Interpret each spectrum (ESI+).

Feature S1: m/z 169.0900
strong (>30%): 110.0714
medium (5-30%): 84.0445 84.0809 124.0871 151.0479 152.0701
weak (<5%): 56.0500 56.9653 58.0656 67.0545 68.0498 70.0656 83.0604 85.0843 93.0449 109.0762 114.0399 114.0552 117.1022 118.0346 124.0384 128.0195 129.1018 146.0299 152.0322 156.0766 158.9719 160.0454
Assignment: Not annotated. Elutes at 13 s.

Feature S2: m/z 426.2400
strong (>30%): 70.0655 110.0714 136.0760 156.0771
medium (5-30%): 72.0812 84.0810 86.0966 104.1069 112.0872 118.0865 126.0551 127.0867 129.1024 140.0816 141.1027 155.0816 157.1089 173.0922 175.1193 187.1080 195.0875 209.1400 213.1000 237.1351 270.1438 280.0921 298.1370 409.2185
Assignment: Tentative composition C24H32N3O4+. The call may need more than this one scan. Estimated probability 0.58. Elutes at 18 s.
Possible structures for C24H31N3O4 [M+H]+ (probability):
  13% Phe-Leu-Phe, CC(C)CC(NC(=O)C(N)Cc1ccccc1)C(=O)NC(Cc1ccccc1)C(=O)O
  7% Leu-Phe-Phe, CC(C)CC(N)C(=O)NC(Cc1ccccc1)C(=O)NC(Cc1ccccc1)C(=O)O
  80% other
Annotated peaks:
  237.1351 C13H19NO3+•
  187.1080 C8H15N2O3+
  173.0922 C7H13N2O3+
  156.0771 C6H10N3O2+
  155.0816 C7H11N2O2+
  141.1027 C7H13N2O+
  140.0816 C6H10N3O+
  136.0760 C8H10NO+
  127.0867 C6H11N2O+
  126.0551 C6H8NO2+
  118.0865 C5H12NO2+
  112.0872 C5H10N3+
  110.0714 C5H8N3+
  104.1069 C5H14NO+
  86.0966 C5H12N+
  84.0810 C5H10N+
  72.0812 C4H10N+
  70.0655 C4H8N+

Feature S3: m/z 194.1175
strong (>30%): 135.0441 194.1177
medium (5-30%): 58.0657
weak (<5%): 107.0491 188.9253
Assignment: Tentatively (4-carboxyphenyl)methyl-trimethylazanium, C[N+](C)(C)Cc1ccc(C(=O)O)cc1 (C11H16NO2, [M]+). Estimated probability 0.58. Elutes at 2 s.
Possible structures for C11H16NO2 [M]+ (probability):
  58% (4-carboxyphenyl)methyl-trimethylazanium, C[N+](C)(C)Cc1ccc(C(=O)O)cc1
  6% (3-carboxyphenyl)methyl-trimethylazanium, C[N+](C)(C)Cc1cccc(C(=O)O)c1
  36% other
Annotated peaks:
  194.1177 precursor
  135.0441 C8H7O2+ loss of C3H9N
  58.0657 C3H8N+ loss of C8H8O2

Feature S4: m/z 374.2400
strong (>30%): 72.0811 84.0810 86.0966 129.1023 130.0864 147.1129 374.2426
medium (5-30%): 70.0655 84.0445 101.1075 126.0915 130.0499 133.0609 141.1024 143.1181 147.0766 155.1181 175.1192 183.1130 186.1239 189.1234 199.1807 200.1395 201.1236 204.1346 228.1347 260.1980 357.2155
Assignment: [M+H]+ of C16H31N5O5; a weak lead is asparagylleucyllysine, CC(C)CC(NC(=O)C(N)CC(N)=O)C(=O)NC(CCCCN)C(=O)O or something close to it. Likely class: Polypeptides. Estimated probability 0.52. Elutes at 17 s.
Possible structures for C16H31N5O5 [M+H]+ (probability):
  21% asparagylleucyllysine, CC(C)CC(NC(=O)C(N)CC(N)=O)C(=O)NC(CCCCN)C(=O)O
  7% asparagylisoleucyllysine, CCC(C)C(NC(=O)C(N)CC(N)=O)C(=O)NC(CCCCN)C(=O)O
  72% other
Annotated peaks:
  374.2426 precursor
  260.1980 C12H26N3O3+ loss of C4H6N2O2
  228.1347 C10H18N3O3+ loss of C6H14N2O2
  204.1346 C8H18N3O3+ loss of C8H14N2O2
  201.1236 C9H17N2O3+ loss of C7H15N3O2
  200.1395 C9H18N3O2+ loss of C7H14N2O3
  199.1807 C11H23N2O+ loss of C5H9N3O4
  189.1234 C8H17N2O3+ loss of C8H15N3O2
  186.1239 C8H16N3O2+ loss of C8H16N2O3
  183.1130 C9H15N2O2+ loss of C7H17N3O3
  175.1192 C6H15N4O2+ loss of C10H17NO3
  155.1181 C8H15N2O+
  147.1129 C6H15N2O2+
  147.0766 C5H11N2O3+
  143.1181 C7H15N2O+
  141.1024 C7H13N2O+
  133.0609 C4H9N2O3+
  130.0864 C6H12NO2+
  130.0499 C5H8NO3+
  126.0915 C7H12NO+
  101.1075 C5H13N2+
  86.0966 C5H12N+
  84.0810 C5H10N+
  84.0445 C4H6NO+
  72.0811 C4H10N+
  70.0655 C4H8N+

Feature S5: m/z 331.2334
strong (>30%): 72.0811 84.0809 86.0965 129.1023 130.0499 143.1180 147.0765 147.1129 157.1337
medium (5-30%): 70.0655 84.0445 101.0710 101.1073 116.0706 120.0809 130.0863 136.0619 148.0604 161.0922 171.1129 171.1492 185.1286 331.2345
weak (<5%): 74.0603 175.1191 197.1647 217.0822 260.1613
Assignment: [M+H]+ of C15H30N4O4; a weak lead is alanylisoleucyllysine, CCC(C)C(NC(=O)C(C)N)C(=O)NC(CCCCN)C(=O)O or something close to it. Likely class: Polypeptides. Estimated probability 0.51. Elutes at 18 s.
Possible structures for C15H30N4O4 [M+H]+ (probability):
  8% alanylisoleucyllysine, CCC(C)C(NC(=O)C(C)N)C(=O)NC(CCCCN)C(=O)O
  6% alanylleucyllysine, CC(C)CC(NC(=O)C(C)N)C(=O)NC(CCCCN)C(=O)O
  86% other
Annotated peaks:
  331.2345 precursor
  260.1613 C11H22N3O4+ loss of C4H9N
  197.1647 C11H21N2O+ loss of C4H10N2O3
  185.1286 C9H17N2O2+ loss of C6H14N2O2
  175.1191 C6H15N4O2+ loss of C9H16O2
  171.1492 C9H19N2O+ loss of C6H12N2O3
  171.1129 C8H15N2O2+ loss of C7H16N2O2
  161.0922 C6H13N2O3+ loss of C9H18N2O
  157.1337 C8H17N2O+ loss of C7H14N2O3
  148.0604 C5H10NO4+ loss of C10H21N3
  147.1129 C6H15N2O2+ loss of C9H16N2O2
  147.0765 C5H11N2O3+ loss of C10H20N2O
  143.1180 C7H15N2O+ loss of C8H16N2O3
  130.0863 C6H12NO2+
  130.0499 C5H8NO3+
  120.0809 C8H10N+
  116.0706 C5H10NO2+
  101.1073 C5H13N2+
  101.0710 C4H9N2O+
  86.0965 C5H12N+
  84.0809 C5H10N+
  84.0445 C4H6NO+
  74.0603 C3H8NO+
  72.0811 C4H10N+
  70.0655 C4H8N+

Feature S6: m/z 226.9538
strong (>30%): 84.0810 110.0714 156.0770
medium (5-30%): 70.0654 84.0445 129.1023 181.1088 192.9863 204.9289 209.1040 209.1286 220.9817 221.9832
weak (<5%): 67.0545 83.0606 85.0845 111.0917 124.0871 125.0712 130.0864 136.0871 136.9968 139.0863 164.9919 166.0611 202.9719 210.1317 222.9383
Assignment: Likely inorganic or metal-containing ion. A better scan would help confirm this. Estimated probability 0.71. Elutes at 11 s.

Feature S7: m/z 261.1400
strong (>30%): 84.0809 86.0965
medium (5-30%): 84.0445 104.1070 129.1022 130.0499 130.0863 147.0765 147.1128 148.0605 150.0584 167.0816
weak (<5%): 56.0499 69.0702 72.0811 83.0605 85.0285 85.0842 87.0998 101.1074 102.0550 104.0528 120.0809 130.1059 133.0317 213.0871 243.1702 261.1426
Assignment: Small ions: 86.0965 C5H12N+, 84.0809 C5H10N+, 84.0445 C4H6NO+. Possible markers: 86.0965 (leucine or isoleucine immonium), 84.0809 (lysine or pipecolate immonium). Elutes at 19 s.

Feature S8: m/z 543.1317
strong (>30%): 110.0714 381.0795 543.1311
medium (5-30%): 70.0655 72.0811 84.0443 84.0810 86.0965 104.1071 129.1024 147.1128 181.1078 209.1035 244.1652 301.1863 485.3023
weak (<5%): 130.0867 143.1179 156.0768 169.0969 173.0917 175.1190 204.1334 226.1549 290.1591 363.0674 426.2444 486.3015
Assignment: Candidate ion formulas, none certain: C17H28N4O14P+ (score 0.09, explains 93%). Losses from the precursor: C6H10O5 to 381.0795. Small ions: 156.0768 C6H10N3O2+, 147.1128 C6H15N2O2+, 130.0867 C6H12NO2+, 110.0714 C5H8N3+, 104.1071 C5H14NO+, 86.0965 C5H12N+, 84.0810 C5H10N+, 84.0443 C4H6NO+, 72.0811 C4H10N+, 70.0655 C4H8N+. Possible markers: 110.0714 (histidine immonium), 104.1071 (choline), 84.0810 (lysine or pipecolate immonium). Elutes at 15 s.

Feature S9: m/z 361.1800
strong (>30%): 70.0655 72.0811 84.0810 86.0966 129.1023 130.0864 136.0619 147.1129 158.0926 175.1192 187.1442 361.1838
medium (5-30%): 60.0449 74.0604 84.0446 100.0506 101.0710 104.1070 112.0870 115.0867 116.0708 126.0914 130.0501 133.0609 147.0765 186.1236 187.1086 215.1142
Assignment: Small ions: 158.0926 C6H12N3O2+, 147.1129 C6H15N2O2+, 147.0765 C5H11N2O3+, 136.0619 C5H6N5+, 130.0864 C6H12NO2+, 130.0501 C5H8NO3+, 126.0914 C7H12NO+, 116.0708 C5H10NO2+, 115.0867 C5H11N2O+, 112.0870 C5H10N3+, 104.1070 C5H14NO+, 101.0710 C4H9N2O+, 100.0506 C3H6N3O+, 86.0966 C5H12N+, 84.0810 C5H10N+, 84.0446 C4H6NO+, 74.0604 C3H8NO+, 72.0811 C4H10N+, 70.0655 C4H8N+, 60.0449 C2H6NO+. Possible markers: 136.0619 (protonated adenine), 86.0966 (leucine or isoleucine immonium), 84.0810 (lysine or pipecolate immonium). Elutes at 16 s.

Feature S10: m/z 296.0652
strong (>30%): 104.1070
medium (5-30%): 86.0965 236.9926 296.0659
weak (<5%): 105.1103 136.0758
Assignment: Likely Glycero-3-phosphocholine, C[N+](C)(C)CCOP(=O)([O-])OCC(O)CO (C8H20NO6P, [M+K]+). Likely class: Glycerophospholipids. Estimated probability 0.87. Elutes at 14 s.
Possible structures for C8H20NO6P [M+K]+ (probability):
  87% Glycero-3-phosphocholine, C[N+](C)(C)CCOP(=O)([O-])OCC(O)CO
  13% other
Annotated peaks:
  296.0659 precursor
  236.9926 C5H11KO6P+ loss of C3H9N
  104.1070 C5H14NO+ choline
  86.0965 C5H12N+

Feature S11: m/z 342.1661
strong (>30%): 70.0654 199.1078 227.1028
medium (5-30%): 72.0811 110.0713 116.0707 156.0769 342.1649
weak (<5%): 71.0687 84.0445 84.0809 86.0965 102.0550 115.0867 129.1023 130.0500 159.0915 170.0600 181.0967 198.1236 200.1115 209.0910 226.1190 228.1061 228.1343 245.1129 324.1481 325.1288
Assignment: [M+H]+ of C15H23N3O6; probably Pro-Glu-Pro, O=C(O)CCC(NC(=O)C1CCCN1)C(=O)N1CCCC1C(=O)O or a near isomer. Likely class: Polypeptides. Estimated probability 0.73. Elutes at 19 s.
Possible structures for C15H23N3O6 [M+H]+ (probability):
  73% Pro-Glu-Pro, O=C(O)CCC(NC(=O)C1CCCN1)C(=O)N1CCCC1C(=O)O
  27% other
Annotated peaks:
  342.1649 precursor
  227.1028 C10H15N2O4+ loss of C5H9NO2
  226.1190 C10H16N3O3+ loss of C5H8O3
  199.1078 C9H15N2O3+ loss of C6H9NO3
  156.0769 C6H10N3O2+ loss of C9H14O4
  116.0707 C5H10NO2+
  110.0713 C5H8N3+
  72.0811 C4H10N+
  70.0654 C4H8N+

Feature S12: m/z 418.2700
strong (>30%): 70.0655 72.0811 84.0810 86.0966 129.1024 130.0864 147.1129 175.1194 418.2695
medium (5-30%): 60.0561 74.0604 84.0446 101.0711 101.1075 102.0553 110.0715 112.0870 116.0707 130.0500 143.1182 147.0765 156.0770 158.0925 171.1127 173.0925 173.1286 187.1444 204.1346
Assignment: Candidate ion formulas, none certain: C23H36N3O4+ (score 0.59, explains 95%). If right, neutral C23H35N3O4, [M+H]+. Under C23H36N3O4+: peaks explained: 204.1346 C8H18N3O3+, 187.1444 C9H19N2O2+, 173.1286 C8H17N2O2+, 173.0925 C7H13N2O3+, 171.1127 C8H15N2O2+, 158.0925 C6H12N3O2+, 156.0770 C6H10N3O2+, 147.1129 C6H15N2O2+, 147.0765 C5H11N2O3+, 143.1182 C7H15N2O+, 130.0864 C6H12NO2+, 130.0500 C5H8NO3+, 116.0707 C5H10NO2+, 112.0870 C5H10N3+, 110.0715 C5H8N3+, 102.0553 C4H8NO2+, 101.1075 C5H13N2+, 101.0711 C4H9N2O+, 86.0966 C5H12N+, 84.0810 C5H10N+, 84.0446 C4H6NO+, 74.0604 C3H8NO+, 72.0811 C4H10N+, 70.0655 C4H8N+. Elutes at 17 s.

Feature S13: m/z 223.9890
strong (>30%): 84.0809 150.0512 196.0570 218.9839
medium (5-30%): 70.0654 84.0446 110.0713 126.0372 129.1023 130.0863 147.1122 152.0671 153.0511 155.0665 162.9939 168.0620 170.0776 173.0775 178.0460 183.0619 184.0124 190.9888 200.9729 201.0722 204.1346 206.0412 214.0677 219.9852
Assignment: Unknown. Elutes at 13 s.

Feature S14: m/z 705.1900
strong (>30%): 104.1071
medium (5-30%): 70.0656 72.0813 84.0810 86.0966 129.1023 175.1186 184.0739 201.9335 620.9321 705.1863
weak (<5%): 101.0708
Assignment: Small ions: 104.1071 C5H14NO+, 86.0966 C5H12N+, 84.0810 C5H10N+, 72.0813 C4H10N+, 70.0656 C4H8N+. Possible markers: 104.1071 (choline). Elutes at 16 s.

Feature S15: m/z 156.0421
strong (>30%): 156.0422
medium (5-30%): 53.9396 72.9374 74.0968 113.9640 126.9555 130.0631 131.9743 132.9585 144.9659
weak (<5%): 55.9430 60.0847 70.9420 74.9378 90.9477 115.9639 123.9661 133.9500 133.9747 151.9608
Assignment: Likely inorganic or metal-containing ion. A better scan would help confirm this. Estimated probability 0.78. Elutes at 2 s.

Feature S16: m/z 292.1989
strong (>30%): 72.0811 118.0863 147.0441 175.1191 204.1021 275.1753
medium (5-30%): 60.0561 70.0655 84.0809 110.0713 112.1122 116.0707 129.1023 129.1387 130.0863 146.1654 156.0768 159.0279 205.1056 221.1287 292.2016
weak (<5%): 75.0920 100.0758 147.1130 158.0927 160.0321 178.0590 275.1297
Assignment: Small ions: 156.0768 C6H10N3O2+, 146.1654 C7H20N3+, 130.0863 C6H12NO2+, 129.1387 C7H17N2+, 118.0863 C5H12NO2+, 116.0707 C5H10NO2+, 112.1122 C7H14N+, 110.0713 C5H8N3+, 84.0809 C5H10N+, 72.0811 C4H10N+, 70.0655 C4H8N+. Possible markers: 84.0809 (lysine or pipecolate immonium). Elutes at 15 s.

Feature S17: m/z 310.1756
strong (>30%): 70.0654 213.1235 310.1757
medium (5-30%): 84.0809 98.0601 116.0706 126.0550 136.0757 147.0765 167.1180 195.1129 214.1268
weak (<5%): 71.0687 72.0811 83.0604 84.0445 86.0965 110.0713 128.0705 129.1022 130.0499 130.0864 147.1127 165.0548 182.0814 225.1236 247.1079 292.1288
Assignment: [M+H]+ of C15H23N3O4; probably Pro-Pro-Pro, O=C(O)C1CCCN1C(=O)C1CCCN1C(=O)C1CCCN1 or a near isomer. Likely class: Polypeptides. Estimated probability 0.77. Elutes at 18 s.
Possible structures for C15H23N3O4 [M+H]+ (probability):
  77% Pro-Pro-Pro, O=C(O)C1CCCN1C(=O)C1CCCN1C(=O)C1CCCN1
  23% other
Annotated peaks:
  310.1757 precursor
  213.1235 C10H17N2O3+ loss of C5H7NO
  195.1129 C10H15N2O2+ loss of C5H9NO2
  167.1180 C9H15N2O+ loss of C6H9NO3
  147.0765 C5H11N2O3+ loss of C10H13NO
  136.0757 C8H10NO+ loss of C7H14N2O3
  126.0550 C6H8NO2+ loss of C9H16N2O2
  116.0706 C5H10NO2+ loss of C10H14N2O2
  98.0601 C5H8NO+
  84.0809 C5H10N+
  70.0654 C4H8N+

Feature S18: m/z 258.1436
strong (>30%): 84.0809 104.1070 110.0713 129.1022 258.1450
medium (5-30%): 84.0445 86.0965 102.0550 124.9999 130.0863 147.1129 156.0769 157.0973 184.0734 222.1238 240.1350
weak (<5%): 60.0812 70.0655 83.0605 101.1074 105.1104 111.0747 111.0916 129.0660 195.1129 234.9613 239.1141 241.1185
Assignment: Tentative composition C11H20N3O4+. Estimated probability 0.54. Elutes at 12 s.
Possible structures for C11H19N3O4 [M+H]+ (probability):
  30% PyroGlu-Lys, NCCCCC(NC(=O)C1CCC(=O)N1)C(=O)O
  70% other
Annotated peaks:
  258.1450 precursor
  240.1350 C11H18N3O3+ loss of H2O
  222.1238 C11H16N3O2+ loss of 2 H2O
  195.1129 C10H15N2O2+ loss of CH5NO2
  157.0973 C7H13N2O2+ loss of C4H7NO2
  156.0769 C6H10N3O2+ loss of C5H10O2
  147.1129 C6H15N2O2+ loss of C5H5NO2
  130.0863 C6H12NO2+ loss of C5H8N2O2
  110.0713 C5H8N3+ loss of C6H12O4
  104.1070 C5H14NO+ loss of C6H6N2O3
  102.0550 C4H8NO2+ loss of C7H12N2O2
  86.0965 C5H12N+ loss of C6H8N2O4
  84.0809 C5H10N+ loss of C6H10N2O4
  84.0445 C4H6NO+ loss of C7H14N2O3
  83.0605 C4H7N2+ loss of C7H13NO4

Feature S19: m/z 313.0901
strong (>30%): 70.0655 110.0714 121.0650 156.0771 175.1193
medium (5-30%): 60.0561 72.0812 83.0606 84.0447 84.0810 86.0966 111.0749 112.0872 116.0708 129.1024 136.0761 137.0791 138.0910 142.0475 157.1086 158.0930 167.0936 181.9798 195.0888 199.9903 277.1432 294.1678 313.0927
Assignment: Small ions: 157.1086 C6H13N4O+, 156.0771 C6H10N3O2+, 136.0761 C8H10NO+, 121.0650 C8H9O+, 116.0708 C5H10NO2+, 112.0872 C5H10N3+, 110.0714 C5H8N3+, 86.0966 C5H12N+, 84.0810 C5H10N+, 84.0447 C4H6NO+, 83.0606 C4H7N2+, 72.0812 C4H10N+, 70.0655 C4H8N+. Possible markers: 110.0714 (histidine immonium), 84.0810 (lysine or pipecolate immonium), 70.0655 (proline immonium). Elutes at 16 s.

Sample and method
Species: Mus musculus
Mass spectrometer: Q Exactive
Study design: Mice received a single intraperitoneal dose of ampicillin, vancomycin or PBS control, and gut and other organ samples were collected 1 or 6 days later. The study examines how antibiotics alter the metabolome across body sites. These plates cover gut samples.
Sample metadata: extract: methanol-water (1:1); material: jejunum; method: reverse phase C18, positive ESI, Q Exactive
Dataset: ABX 3D Mouse Plates 1-16
MassIVE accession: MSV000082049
